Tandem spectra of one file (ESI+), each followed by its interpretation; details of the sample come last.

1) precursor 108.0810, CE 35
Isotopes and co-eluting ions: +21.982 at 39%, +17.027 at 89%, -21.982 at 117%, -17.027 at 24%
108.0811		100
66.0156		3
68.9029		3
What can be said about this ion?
Ion formula probably C7H10N+. This ion alone may not settle the call. Elutes at 13.5 min.

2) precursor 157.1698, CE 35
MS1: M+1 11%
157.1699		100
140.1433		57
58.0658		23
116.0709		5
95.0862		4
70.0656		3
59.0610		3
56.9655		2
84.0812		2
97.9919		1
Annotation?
Likely formula C9H20N2 ([M+H]+, ion C9H21N2+). Elutes at 13.3 min.
Fragment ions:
  58.0658: C3H8N+
  59.0610: C2H7N2+
  70.0656: C4H8N+
  140.1433: C9H18N+
  157.1699: C9H21N2+ (precursor)

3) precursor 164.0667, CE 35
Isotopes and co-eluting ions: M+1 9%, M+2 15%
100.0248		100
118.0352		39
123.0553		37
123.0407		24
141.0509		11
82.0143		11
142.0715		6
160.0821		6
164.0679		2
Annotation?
Likely magnesium adduct ion: MgC6H10N3O+. Elutes at 13.0 min.

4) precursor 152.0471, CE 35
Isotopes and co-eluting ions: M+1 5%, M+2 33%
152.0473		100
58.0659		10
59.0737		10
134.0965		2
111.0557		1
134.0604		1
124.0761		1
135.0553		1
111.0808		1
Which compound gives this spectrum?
Tentatively Caprolactam, OC1=NCCCCC1 (C6H11NO, [M+K]+). This ion alone may not settle the call. Elutes at 13.0 min.
Fragment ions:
  58.0659: C3H8N+
  152.0473: C6H11KNO+ (precursor)

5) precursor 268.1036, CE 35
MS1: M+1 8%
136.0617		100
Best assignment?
Composition C10H14N5O4+; not identified further. Elutes at 13.4 min.
Fragment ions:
  136.0617: C5H6N5+
Candidates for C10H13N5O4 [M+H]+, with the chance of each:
  Adenosine, Nc1ncnc2c1ncn2C1OC(CO)C(O)C1O, p=27%
  other, p=73%

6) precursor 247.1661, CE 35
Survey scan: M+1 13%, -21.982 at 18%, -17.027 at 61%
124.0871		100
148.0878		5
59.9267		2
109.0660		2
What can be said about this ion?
Ion formula probably C11H23N2O4+. This ion alone may not settle the call. Elutes at 13.1 min.

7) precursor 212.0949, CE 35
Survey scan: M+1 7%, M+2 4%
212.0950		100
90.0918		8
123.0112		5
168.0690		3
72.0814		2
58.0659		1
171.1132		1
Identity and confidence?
Composition C7H18NO4S+; not identified further. Class: Organic sulfonic acids and derivatives. Elutes at 13.6 min.
Fragment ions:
  58.0659: C3H8N+
  72.0814: C4H10N+
  90.0918: C4H12NO+
  123.0112: C3H7O3S+
  168.0690: C5H14NO3S+
  212.0950: C7H18NO4S+ (precursor)
Candidates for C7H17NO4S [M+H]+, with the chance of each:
  C[N+](C)(CCO)CCCS(=O)(=O)[O-], p=30%
  other, p=70%

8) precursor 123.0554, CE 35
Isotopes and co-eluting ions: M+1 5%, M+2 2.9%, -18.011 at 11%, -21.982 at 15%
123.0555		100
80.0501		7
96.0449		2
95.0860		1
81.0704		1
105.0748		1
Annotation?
[M+H]+ of C6H6N2O; a weak lead is Nicotinamide, NC(=O)c1cccnc1 or something close to it. Class: Pyridines and derivatives. Elutes at 13.6 min.
Fragment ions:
  80.0501: C5H6N+
  96.0449: C5H6NO+
  123.0555: C6H7N2O+ (precursor)
Candidates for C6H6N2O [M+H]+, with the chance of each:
  Nicotinamide, NC(=O)c1cccnc1, p=45%
  Isonicotinamide, NC(=O)c1ccncc1, p=5%
  other, p=50%

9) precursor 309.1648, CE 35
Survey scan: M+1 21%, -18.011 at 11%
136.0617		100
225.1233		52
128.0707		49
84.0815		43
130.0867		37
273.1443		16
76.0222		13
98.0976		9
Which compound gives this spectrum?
[M+H]+ of C12H24N2O7; a weak lead is fructosyl-lysine, NC(CCCCNCC(=O)C(O)C(O)C(O)CO)C(=O)O or something close to it. Class: Carboxylic acids and derivatives. Elutes at 13.1 min.
Fragment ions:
  84.0815: C5H10N+
  98.0976: C6H12N+
  128.0707: C6H10NO2+
  130.0867: C6H12NO2+
  136.0617: C4H10NO4+
  225.1233: C11H17N2O3+
  273.1443: C12H21N2O5+
Candidates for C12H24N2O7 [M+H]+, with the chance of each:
  fructosyl-lysine, NC(CCCCNCC(=O)C(O)C(O)C(O)CO)C(=O)O, p=32%
  other, p=68%

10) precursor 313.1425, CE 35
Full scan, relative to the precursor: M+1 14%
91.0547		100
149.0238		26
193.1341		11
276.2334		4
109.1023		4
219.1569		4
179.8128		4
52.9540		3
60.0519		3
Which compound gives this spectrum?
[M+H]+ of C19H20O4; probably Benzyl butyl phthalate, CCCCOC(=O)c1ccccc1C(=O)OCc1ccccc1 or a near isomer. Class: Benzene and substituted derivatives. Elutes at 13.0 min.
Fragment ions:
  91.0547: C7H7+
  109.1023: C8H13+
  149.0238: C8H5O3+
Candidates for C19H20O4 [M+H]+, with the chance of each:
  Benzyl butyl phthalate, CCCCOC(=O)c1ccccc1C(=O)OCc1ccccc1, p=85%
  other, p=15%

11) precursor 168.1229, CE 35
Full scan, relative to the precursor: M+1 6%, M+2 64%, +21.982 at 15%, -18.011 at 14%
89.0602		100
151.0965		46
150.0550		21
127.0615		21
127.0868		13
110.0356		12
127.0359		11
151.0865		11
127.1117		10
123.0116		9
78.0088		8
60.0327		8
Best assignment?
[M+NH4]+ of C6H14O4, probably Triethylene glycol, OCCOCCOCCO. Class: Organooxygen compounds. This scan alone may not settle the call. Elutes at 13.6 min.
Fragment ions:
  89.0602: C4H9O2+ (*CCOCCO)
  151.0965: C6H15O4+
Candidates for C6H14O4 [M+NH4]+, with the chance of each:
  Triethylene glycol, OCCOCCOCCO, p=77%
  other, p=23%

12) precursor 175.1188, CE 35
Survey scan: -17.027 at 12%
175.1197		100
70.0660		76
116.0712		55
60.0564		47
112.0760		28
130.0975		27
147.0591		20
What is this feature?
[M+H]+ of C6H14N4O2, probably Arginine, NC(N)=NCCCC(N)C(=O)O. Class: Carboxylic acids and derivatives. Elutes at 13.0 min.
Fragment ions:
  70.0660: C4H8N+
  116.0712: C5H10NO2+ (*CCCC(N)C(=O)O)
  130.0975: C5H12N3O+
  175.1197: C6H15N4O2+ (precursor)
Candidates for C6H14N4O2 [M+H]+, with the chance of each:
  Arginine, NC(N)=NCCCC(N)C(=O)O, p=88%
  other, p=12%

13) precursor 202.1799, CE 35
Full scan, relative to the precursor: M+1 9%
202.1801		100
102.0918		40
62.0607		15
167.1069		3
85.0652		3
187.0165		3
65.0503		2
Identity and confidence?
[M+H]+ of C11H23NO2; a weak lead is 4-Hydroxy-1-(2-hydroxyethyl)-2,2,6,6-tetramethylpiperidine, CC1(C)CC(O)CC(C)(C)N1CCO or something close to it. Class: Piperidines. Elutes at 13.7 min.
Fragment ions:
  62.0607: C2H8NO+
  85.0652: C5H9O+
  102.0918: C5H12NO+
  202.1801: C11H24NO2+ (precursor)
Candidates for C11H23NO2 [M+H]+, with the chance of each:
  4-Hydroxy-1-(2-hydroxyethyl)-2,2,6,6-tetramethylpiperidine, CC1(C)CC(O)CC(C)(C)N1CCO, p=39%
  1-(2-hydroxyethyl)-2,2,5,6-tetramethylpiperidin-4-ol, CC1C(O)CC(C)(C)N(CCO)C1C, p=4%
  1-(2-hydroxyethyl)-2,2,5,5-tetramethylpiperidin-4-ol, CC1(C)CN(CCO)C(C)(C)CC1O, p=4%
  other, p=53%

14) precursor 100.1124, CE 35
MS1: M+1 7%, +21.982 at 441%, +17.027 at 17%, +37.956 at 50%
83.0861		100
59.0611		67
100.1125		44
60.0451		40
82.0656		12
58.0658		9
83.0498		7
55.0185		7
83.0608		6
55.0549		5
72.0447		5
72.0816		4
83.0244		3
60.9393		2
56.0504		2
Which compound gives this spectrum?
Composition C6H14N+; not identified further. Elutes at 13.1 min.

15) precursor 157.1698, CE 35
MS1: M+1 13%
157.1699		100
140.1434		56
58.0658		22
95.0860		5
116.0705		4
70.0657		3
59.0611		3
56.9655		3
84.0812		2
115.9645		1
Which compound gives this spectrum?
Likely formula C9H20N2 ([M+H]+, ion C9H21N2+). Elutes at 13.7 min.
Fragment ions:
  58.0658: C3H8N+
  59.0611: C2H7N2+
  70.0657: C4H8N+
  140.1434: C9H18N+
  157.1699: C9H21N2+ (precursor)

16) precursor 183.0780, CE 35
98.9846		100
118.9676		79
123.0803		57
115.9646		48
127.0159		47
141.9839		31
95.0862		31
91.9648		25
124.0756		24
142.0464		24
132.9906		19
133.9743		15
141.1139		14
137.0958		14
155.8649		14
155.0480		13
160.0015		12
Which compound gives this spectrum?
[M+H]+ of C6H15O4P; a weak lead is Triethyl phosphate, CCOP(=O)(OCC)OCC or something close to it. Much of the strong signal is not assigned to this ion. The spectrum may be mixed. Elutes at 13.1 min.

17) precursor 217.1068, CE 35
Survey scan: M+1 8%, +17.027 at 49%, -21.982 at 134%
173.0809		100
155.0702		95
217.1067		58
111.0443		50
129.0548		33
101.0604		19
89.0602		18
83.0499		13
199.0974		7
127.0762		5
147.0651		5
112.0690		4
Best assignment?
Tentatively Lactone G (AA-DEG), O=C1CCCCC(=O)OCCOCCO1 (C10H16O5, [M+H]+). This scan alone may not settle the call. Elutes at 13.4 min.
Fragment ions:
  83.0499: C5H7O+
  89.0602: C4H9O2+
  101.0604: C5H9O2+
  111.0443: C6H7O2+
  127.0762: C7H11O2+
  129.0548: C6H9O3+
  147.0651: C6H11O4+
  155.0702: C8H11O3+
  173.0809: C8H13O4+
  199.0974: C10H15O4+
  217.1067: C10H17O5+ (precursor)
Candidates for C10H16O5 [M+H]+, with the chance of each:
  Lactone G (AA-DEG), O=C1CCCCC(=O)OCCOCCO1, p=58%
  other, p=42%

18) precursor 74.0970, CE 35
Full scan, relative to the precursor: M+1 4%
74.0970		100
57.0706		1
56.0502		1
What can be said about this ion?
Ion formula probably C4H12N+. Class: Organonitrogen compounds. Elutes at 13.0 min.
Fragment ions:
  57.0706: C4H9+
  74.0970: C4H12N+ (precursor)

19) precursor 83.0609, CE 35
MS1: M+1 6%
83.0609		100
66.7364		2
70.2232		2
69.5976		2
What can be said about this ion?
Ion formula probably C4H7N2+. This ion alone may not settle the call. Elutes at 13.1 min.

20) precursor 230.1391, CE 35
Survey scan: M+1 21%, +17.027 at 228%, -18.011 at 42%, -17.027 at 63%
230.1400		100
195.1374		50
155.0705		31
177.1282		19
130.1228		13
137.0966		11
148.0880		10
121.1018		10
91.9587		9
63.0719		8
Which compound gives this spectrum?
Ion formula probably C11H20NO4+. This scan alone may not settle the call. Elutes at 13.0 min.

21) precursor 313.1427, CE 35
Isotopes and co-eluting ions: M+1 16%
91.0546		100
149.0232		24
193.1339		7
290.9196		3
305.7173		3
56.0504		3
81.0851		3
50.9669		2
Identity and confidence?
[M+H]+ of C19H20O4; probably Benzyl butyl phthalate, CCCCOC(=O)c1ccccc1C(=O)OCc1ccccc1 or a near isomer. Class: Benzene and substituted derivatives. Elutes at 13.7 min.
Fragment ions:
  91.0546: C7H7+
  149.0232: C8H5O3+
Candidates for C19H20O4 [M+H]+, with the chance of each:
  Benzyl butyl phthalate, CCCCOC(=O)c1ccccc1C(=O)OCc1ccccc1, p=85%
  other, p=15%

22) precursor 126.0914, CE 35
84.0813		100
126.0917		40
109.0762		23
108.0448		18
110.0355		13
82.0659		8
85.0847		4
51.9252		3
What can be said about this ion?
Ion formula probably C7H12NO+. The spectrum may be mixed. Elutes at 13.4 min.
Fragment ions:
  82.0659: C5H8N+
  84.0813: C5H10N+
  126.0917: C7H12NO+ (precursor)

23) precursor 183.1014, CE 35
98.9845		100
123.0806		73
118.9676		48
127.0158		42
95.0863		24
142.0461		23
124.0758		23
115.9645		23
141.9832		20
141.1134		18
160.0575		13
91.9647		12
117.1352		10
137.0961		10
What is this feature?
Ion formula probably C10H15O3+. This spectrum alone may not be enough to confirm it. Much of the strong signal is not assigned to this ion. The spectrum may be mixed. Elutes at 13.3 min.

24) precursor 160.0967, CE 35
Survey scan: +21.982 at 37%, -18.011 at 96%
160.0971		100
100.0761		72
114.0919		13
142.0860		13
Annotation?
Likely formula C7H13NO3 ([M+H]+, ion C7H14NO3+). Elutes at 13.7 min.
Fragment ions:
  100.0761: C5H10NO+
  114.0919: C6H12NO+
  142.0860: C7H12NO2+
  160.0971: C7H14NO3+ (precursor)
Candidates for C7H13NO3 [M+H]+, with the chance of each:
  C2:0 N-Acyl 5-aminovaleric acid, CC(=O)NCCCCC(=O)O, p=32%
  COC(=O)C1CC(O)CCN1, p=5%
  methyl 5-hydroxypiperidine-2-carboxylate, COC(=O)C1CCC(O)CN1, p=3%
  other, p=60%

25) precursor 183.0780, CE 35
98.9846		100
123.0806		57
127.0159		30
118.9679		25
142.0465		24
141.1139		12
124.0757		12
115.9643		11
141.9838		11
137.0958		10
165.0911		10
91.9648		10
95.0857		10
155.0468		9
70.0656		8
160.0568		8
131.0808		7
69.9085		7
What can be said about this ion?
[M+H]+ of C6H15O4P; a weak lead is Triethyl phosphate, CCOP(=O)(OCC)OCC or something close to it. The spectrum may be mixed. Elutes at 13.5 min.
